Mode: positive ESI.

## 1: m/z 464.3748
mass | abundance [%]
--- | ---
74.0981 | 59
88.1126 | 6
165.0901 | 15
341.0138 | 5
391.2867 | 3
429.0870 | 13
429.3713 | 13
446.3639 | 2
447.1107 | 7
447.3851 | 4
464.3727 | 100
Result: Tentative composition C28H50NO4+. This scan alone may not settle the call. tR 210 s.

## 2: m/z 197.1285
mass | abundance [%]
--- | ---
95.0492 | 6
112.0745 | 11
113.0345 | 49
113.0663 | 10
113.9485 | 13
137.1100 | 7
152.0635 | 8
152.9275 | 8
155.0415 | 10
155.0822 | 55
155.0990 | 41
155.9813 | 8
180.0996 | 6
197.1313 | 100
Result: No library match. No formula scored well. Neutral losses: C3H6 to 155.0822. Low-mass fragments fit 113.0345 C4H5N2O2+. tR 212 s.

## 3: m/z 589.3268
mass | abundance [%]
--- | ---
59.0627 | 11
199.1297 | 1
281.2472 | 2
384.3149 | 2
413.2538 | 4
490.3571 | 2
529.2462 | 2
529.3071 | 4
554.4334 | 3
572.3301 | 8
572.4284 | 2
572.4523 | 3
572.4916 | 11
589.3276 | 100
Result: Tentative composition C35H45N2O6+. Another ion of the same compound would help confirm this. tR 213 s.

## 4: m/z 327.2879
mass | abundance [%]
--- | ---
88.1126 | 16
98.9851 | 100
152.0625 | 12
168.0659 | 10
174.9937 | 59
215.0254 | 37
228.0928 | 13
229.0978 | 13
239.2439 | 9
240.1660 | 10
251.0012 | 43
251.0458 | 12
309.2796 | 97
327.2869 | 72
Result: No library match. No formula scored well. Low-mass fragments fit 88.1126 C5H14N+. tR 219 s.

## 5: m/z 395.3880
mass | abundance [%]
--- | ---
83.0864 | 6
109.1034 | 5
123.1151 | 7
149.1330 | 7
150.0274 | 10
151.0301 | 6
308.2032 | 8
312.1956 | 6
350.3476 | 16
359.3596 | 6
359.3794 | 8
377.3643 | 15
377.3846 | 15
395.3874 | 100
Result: Ion formula C26H51O2+; adduct and structure open. This scan alone may not settle the call. tR 220 s.

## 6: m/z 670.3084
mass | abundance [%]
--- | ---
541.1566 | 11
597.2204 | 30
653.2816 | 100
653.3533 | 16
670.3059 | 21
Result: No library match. Ranked ion formulas (unconfirmed): C36H43F3N3O6+, score 0.11. Neutral losses: NH3 to 653.2816. tR 221 s.

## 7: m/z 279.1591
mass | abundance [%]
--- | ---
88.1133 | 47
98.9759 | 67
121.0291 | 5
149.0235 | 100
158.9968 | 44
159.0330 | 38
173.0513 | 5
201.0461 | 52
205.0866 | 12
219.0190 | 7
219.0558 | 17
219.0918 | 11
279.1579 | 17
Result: Likely calcium adduct ion: CaC10H27N2O4+. (p = 0.73). tR 222 s.

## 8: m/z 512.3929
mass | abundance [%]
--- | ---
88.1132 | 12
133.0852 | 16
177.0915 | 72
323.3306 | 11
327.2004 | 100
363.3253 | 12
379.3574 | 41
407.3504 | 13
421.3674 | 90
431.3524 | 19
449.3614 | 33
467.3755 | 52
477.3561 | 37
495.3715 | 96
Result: Ion C29H54NO6+, likely [M+NH4]+ of C29H50O6; structure open. (p = 0.86). tR 226 s.
Peaks: 495.3715 = C29H51O6+; 477.3561 = C29H49O5+; 467.3755 = C28H51O5+; 449.3614 = C28H49O4+; 431.3524 = C28H47O3+; 421.3674 = C27H49O3+; 407.3504 = C26H47O3+; 379.3574 = C25H47O2+; 363.3253 = C24H43O2+; 323.3306 = C22H43O+; 177.0915 = C11H13O2+

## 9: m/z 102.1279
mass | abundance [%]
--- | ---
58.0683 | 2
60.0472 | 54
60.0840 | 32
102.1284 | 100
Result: Tentative composition C6H16N+. tR 229 s.

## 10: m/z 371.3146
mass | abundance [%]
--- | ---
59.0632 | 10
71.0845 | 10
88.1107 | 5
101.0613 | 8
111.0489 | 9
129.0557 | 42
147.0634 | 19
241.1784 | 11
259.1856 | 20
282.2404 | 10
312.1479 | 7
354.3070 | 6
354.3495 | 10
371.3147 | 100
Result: Ion formula C22H43O4+; adduct and structure open. This scan alone may not settle the call. tR 230 s.

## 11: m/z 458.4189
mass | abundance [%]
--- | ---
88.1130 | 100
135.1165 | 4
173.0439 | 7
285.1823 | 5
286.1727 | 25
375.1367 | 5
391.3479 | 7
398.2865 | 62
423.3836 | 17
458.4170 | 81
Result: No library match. No formula scored well. Neutral losses: H2O + NH3 to 423.3836. Low-mass fragments fit 88.1130 C5H14N+. tR 230 s.

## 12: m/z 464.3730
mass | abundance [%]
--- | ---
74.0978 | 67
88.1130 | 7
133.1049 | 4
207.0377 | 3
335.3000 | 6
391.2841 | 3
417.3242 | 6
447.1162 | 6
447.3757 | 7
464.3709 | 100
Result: Tentative composition C28H50NO4+. This scan alone may not settle the call. tR 230 s.

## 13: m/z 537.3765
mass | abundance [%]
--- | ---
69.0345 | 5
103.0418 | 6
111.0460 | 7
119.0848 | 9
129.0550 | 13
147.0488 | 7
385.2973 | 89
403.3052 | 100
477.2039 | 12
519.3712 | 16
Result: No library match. No formula scored well. Low-mass fragments fit 129.0550 C6H9O3+, 119.0848 C9H11+. tR 231 s.

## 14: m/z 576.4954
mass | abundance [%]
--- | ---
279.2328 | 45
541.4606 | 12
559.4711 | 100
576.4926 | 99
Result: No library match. Ranked ion formulas (unconfirmed): C36H66NO4+, score 0.60; C31H66N3O6+, score 0.15; C34H67NNaO4+, score 0.10. If right, neutral C36H62O4, [M+NH4]+. If C36H66NO4+: main product ions: 559.4711 C36H63O4+, 541.4606 C36H61O3+, 279.2328 C18H31O2+. Neutral losses: NH3 to 559.4711, H2O + NH3 to 541.4606. tR 231 s.

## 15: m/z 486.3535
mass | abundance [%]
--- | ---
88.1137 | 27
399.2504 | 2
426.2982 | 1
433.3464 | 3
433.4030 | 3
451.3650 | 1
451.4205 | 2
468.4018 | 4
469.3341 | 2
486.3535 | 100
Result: Tentative composition C28H49NNaO4+. Another ion of the same compound would help confirm this. tR 233 s.

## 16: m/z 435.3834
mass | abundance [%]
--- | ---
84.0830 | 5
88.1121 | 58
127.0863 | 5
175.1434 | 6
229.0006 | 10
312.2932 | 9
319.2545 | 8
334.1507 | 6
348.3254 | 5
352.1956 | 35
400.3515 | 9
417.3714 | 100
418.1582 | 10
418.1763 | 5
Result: Tentative composition C28H51O3+. tR 235 s.

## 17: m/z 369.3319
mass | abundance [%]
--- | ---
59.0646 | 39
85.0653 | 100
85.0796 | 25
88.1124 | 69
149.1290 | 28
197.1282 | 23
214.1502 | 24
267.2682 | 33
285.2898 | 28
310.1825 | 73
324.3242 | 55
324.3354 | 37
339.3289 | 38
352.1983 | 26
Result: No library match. No formula scored well. Low-mass fragments fit 88.1124 C5H14N+, 85.0653 C5H9O+. tR 237 s.

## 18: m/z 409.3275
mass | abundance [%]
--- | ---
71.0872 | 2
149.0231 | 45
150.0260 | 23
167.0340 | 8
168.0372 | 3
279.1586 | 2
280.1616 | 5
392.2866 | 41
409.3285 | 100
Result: Ion formula C23H46NaO4+; adduct and structure open. Another ion of the same compound would help confirm this. tR 238 s.

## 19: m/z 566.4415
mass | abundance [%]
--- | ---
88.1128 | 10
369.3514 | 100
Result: [M+NH4]+ of C33H56O6; a weak lead is cholesteryl galactoside, CC(C)CCCC(C)C1CCC2C3CC=C4CC(OC5OC(CO)C(O)C(O)C5O)CCC4(C)C3CCC12C or something close to it. (p = 0.66). tR 245 s.
Peaks: 369.3514 = C27H45+
Possible structures for C33H56O6 [M+NH4]+ (probability): cholesteryl galactoside, CC(C)CCCC(C)C1CCC2C3CC=C4CC(OC5OC(CO)C(O)C(O)C5O)CCC4(C)C3CCC12C: 0.66; other: 0.34

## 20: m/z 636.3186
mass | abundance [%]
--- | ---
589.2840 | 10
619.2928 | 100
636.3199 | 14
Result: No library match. Ranked ion formulas (unconfirmed): C33H50NO9S+, score 0.23; C36H47ClN3O5+, score 0.08. Neutral losses: NH3 to 619.2928. tR 250 s.

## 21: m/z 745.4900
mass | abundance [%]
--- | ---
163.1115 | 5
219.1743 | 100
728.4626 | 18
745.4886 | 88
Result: [M+NH4]+ of C44H61N3O6; best candidate, uncertain: CC(C)(C)c1cc(Cn2c(=O)n(Cc3cc(C(C)(C)C)c(O)c(C(C)(C)C)c3)c(=O)n(Cc3cc(C(C)(C)C)c(O)c(C(C)(C)C)c3)c2=O)ccc1O. (p = 0.67). tR 251 s.
Peaks: 745.4886 = precursor; 728.4626 = C44H62N3O6+; 219.1743 = C15H23O+; 163.1115 = C11H15O+
Possible structures for C44H61N3O6 [M+NH4]+ (probability): CC(C)(C)c1cc(Cn2c(=O)n(Cc3cc(C(C)(C)C)c(O)c(C(C)(C)C)c3)c(=O)n(Cc3cc(C(C)(C)C)c(O)c(C(C)(C)C)c3)c2=O)ccc1O: 0.67; other: 0.33

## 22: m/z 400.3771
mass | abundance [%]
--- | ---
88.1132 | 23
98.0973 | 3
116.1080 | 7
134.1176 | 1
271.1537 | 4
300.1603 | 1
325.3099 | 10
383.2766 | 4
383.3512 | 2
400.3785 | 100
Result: Ion C24H50NO3+, likely [M+H]+ of C24H49NO3; structure open. tR 253 s.

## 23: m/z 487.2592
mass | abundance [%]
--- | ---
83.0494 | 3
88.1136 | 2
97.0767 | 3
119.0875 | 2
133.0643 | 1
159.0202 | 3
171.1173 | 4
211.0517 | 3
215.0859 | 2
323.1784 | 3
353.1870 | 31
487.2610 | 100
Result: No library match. No formula scored well. Low-mass fragments fit 171.1173 C13H15+, 97.0767 C5H9N2+, 83.0494 C5H7O+. tR 255 s.

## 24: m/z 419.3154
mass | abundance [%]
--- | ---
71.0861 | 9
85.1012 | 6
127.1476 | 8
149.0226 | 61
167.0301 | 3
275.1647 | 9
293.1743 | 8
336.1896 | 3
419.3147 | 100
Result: [M+H]+ of C26H42O4; probably Diisononyl phthalate, CC(C)CCCCCCOC(=O)c1ccccc1C(=O)OCCCCCCC(C)C or a near isomer. Likely class: Benzene and substituted derivatives. (p = 0.75). tR 259 s.
Peaks: 419.3147 = precursor; 293.1743 = C17H25O4+; 275.1647 = C17H23O3+; 149.0226 = C8H5O3+; 127.1476 = C9H19+; 85.1012 = C6H13+; 71.0861 = C5H11+
Possible structures for C26H42O4 [M+H]+ (probability): Diisononyl phthalate, CC(C)CCCCCCOC(=O)c1ccccc1C(=O)OCCCCCCC(C)C: 0.75; Bis(3,5,5-trimethylhexyl) phthalate, CC(CCOC(=O)c1ccccc1C(=O)OCCC(C)CC(C)(C)C)CC(C)(C)C: 0.08; other: 0.17

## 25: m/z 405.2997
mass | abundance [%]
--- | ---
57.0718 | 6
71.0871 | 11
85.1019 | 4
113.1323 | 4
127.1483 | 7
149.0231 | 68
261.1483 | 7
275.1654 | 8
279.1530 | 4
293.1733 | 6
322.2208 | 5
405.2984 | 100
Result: [M+H]+ of C25H40O4; a weak lead is 2-O-(6-methylheptyl) 1-O-nonyl benzene-1,2-dicarboxylate, CCCCCCCCCOC(=O)c1ccccc1C(=O)OCCCCCC(C)C or something close to it. Likely class: Benzene and substituted derivatives. (p = 0.52). tR 264 s.
Peaks: 405.2984 = precursor; 293.1733 = C17H25O4+; 275.1654 = C17H23O3+; 261.1483 = C16H21O3+; 149.0231 = C8H5O3+; 127.1483 = C9H19+; 113.1323 = C8H17+; 85.1019 = C6H13+

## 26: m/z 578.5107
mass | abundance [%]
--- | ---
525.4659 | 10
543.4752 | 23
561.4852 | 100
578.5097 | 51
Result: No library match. Ranked ion formulas (unconfirmed): C36H68NO4+, score 0.63; C31H68N3O6+, score 0.15; C34H69NNaO4+, score 0.11. If right, neutral C36H64O4, [M+NH4]+. If C36H68NO4+: assigned ions: 561.4852 C36H65O4+, 543.4752 C36H63O3+, 525.4659 C36H61O2+. Neutral losses: NH3 to 561.4852, H2O + NH3 to 543.4752. tR 266 s.

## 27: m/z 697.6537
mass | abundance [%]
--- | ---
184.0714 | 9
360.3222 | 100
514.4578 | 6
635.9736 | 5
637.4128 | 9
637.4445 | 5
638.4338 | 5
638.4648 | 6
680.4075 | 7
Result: Likely the lipid FA 22:1 amide (C22H43NO, [2M+Na]+). Another ion of the same compound would help confirm this. (p = 0.79). tR 270 s.
Peaks: 514.4578 = C32H61NNaO2+; 360.3222 = C22H43NNaO+

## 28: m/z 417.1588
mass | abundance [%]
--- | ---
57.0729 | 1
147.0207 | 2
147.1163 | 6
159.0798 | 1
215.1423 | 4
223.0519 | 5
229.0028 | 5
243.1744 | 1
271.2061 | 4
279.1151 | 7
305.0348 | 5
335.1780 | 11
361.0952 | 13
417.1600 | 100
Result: [M+H]+ of C19H30O6P2; best candidate, uncertain: CC(C)(C)c1ccc(OP2OCC3(COP(O)OC3)CO2)c(C(C)(C)C)c1. (p = 0.57). tR 271 s.
Peaks: 417.1600 = precursor; 361.0952 = C15H23O6P2+; 335.1780 = C19H28O3P+; 305.0348 = C11H15O6P2+; 279.1151 = C15H20O3P+; 243.1744 = C17H23O+; 229.0028 = C5H11O6P2+; 223.0519 = C11H12O3P+; 215.1423 = C15H19O+; 159.0798 = C11H11O+; 147.1163 = C11H15+; 147.0207 = C5H8O3P+
Possible structures for C19H30O6P2 [M+H]+ (probability): CC(C)(C)c1ccc(OP2OCC3(COP(O)OC3)CO2)c(C(C)(C)C)c1: 0.57; other: 0.43

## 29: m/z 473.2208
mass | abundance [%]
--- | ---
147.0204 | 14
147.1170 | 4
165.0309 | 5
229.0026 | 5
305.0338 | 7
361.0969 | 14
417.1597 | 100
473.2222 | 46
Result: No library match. Ranked ion formulas (unconfirmed): C23H39O6P2+, score 0.33. Neutral losses: C4H8 to 417.1597. tR 271 s.

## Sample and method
Sample origin: Homo sapiens
Material: plasma
Treatment: peak exercise
Method: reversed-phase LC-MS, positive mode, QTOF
Clinical group: scleroderma with PAH
Study: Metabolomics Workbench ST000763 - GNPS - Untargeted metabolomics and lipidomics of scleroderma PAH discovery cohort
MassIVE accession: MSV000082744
